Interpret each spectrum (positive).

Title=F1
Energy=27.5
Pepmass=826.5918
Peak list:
- 767.4597 103
- 644.4737 69
- 643.4680 923 <C36H68O7P+>
- 621.4840 104 <C34H70O7P+>
- 511.2209 49
- 441.2355 20
- 185.0762 34
- 184.0730 999
- 146.9815 720
- 86.0963 460 <C5H12N+>
- 81.0699 33
Probably PC 38:4;O, C46H84NO9P, as [M+H]+. Confidence 0.76. The spectrum may be mixed. RT = 14.6 min

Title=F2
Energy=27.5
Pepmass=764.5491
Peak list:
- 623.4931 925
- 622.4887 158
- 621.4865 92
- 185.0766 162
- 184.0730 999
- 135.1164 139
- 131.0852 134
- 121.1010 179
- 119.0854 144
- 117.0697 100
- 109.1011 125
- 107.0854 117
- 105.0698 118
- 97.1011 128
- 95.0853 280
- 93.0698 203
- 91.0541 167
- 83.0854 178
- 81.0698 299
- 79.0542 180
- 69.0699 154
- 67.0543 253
By mass alone: 135.1164 C10H15+, 131.0852 C10H11+, 121.1010 C9H13+, 119.0854 C9H11+, 117.0697 C9H9+, 109.1011 C8H13+, 107.0854 C8H11+, 105.0698 C8H9+, 97.1011 C7H13+, 95.0853 C7H11+, 93.0698 C7H9+, 91.0541 C7H7+, 83.0854 C6H11+, 81.0698 C6H9+, 79.0542 C6H7+, 69.0699 C5H9+, 67.0543 C5H7+. The spectrum may be mixed. RT = 14.6 min

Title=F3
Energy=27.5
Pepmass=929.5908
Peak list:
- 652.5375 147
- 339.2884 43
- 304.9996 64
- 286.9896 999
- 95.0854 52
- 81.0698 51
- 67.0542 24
A weak lead: PI 40:6, C49H83O13P, [M+NH4]+. The selected precursor is its M+1 isotope peak. Confidence 0.56. The spectrum may be mixed. RT = 14.7 min

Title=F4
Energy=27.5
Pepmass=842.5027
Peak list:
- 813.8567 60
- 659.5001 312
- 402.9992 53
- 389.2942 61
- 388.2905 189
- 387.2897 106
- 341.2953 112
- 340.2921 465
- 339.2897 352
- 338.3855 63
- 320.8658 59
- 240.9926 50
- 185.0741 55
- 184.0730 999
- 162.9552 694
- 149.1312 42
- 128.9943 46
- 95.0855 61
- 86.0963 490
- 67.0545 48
By mass alone: 95.0855 C7H11+, 86.0963 C5H12N+. RT = 14.6 min

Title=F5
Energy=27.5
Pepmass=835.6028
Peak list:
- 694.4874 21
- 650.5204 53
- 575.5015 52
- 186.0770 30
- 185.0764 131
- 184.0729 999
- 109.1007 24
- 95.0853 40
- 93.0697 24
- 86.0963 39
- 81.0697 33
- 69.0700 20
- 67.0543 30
[M+H]+ of PC 40:6, C48H84NO8P. The selected precursor is its M+1 isotope peak. Confidence 0.91. RT = 14.7 min

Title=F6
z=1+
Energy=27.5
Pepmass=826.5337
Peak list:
- 767.4579 95
- 644.4679 39
- 643.4680 999
- 621.4876 139 <C41H65O4+>
- 511.2209 60 <C27H37NaO6P+>
- 184.0729 855
- 164.9924 41 <C2H7NaO5P+>
- 146.9815 808 <C2H5NaO4P+>
- 95.0854 37
- 86.0963 468 <C5H12N+>
Likely formula C46H78NO8P ([M+Na]+, ion C46H78NNaO8P+). Confidence 0.87. RT = 14.7 min

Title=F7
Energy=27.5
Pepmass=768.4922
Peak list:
- 709.4199 23
- 184.0730 999
- 162.9554 237 <C2H5KO4P+>
- 86.0963 127 <C5H12N+>
Likely formula C40H76NO8P ([M+K]+, ion C40H76KNO8P+). Another ion of the same compound would help confirm this. Confidence 0.73. RT = 14.7 min

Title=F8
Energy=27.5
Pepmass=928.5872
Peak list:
- 745.5171 70 <C44H74O7P+>
- 651.5328 999
- 625.5180 140
- 339.2881 230 <C21H39O3+>
- 286.9899 762
- 265.2524 76 <C18H33O+>
- 184.0720 65
- 146.9810 93
- 145.1014 52 <C11H13+>
- 135.1167 74 <C10H15+>
- 131.0853 69 <C10H11+>
- 121.1011 166 <C9H13+>
- 109.1012 85 <C8H13+>
- 95.0854 207 <C7H11+>
- 93.0699 81 <C7H9+>
- 91.0540 68 <C7H7+>
- 86.0963 67
- 83.0854 82 <C6H11+>
- 81.0699 144 <C6H9+>
- 79.0542 85 <C6H7+>
- 69.0699 94 <C5H9+>
- 67.0544 174 <C5H7+>
A weak lead: PI 40:6, C49H83O13P, [M+NH4]+. A better scan would help confirm this. Confidence 0.56. RT = 14.6 min

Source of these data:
MS platform: Thermo Q Exactive Orbitrap
Sample: method: positive mode; run type: pooled QC; treatment: Control Diet; chromatography: Reversed phase; Imtakt Cadenza CD-C18 (150 x 2.1mm, 3um); genotype: WT
Study: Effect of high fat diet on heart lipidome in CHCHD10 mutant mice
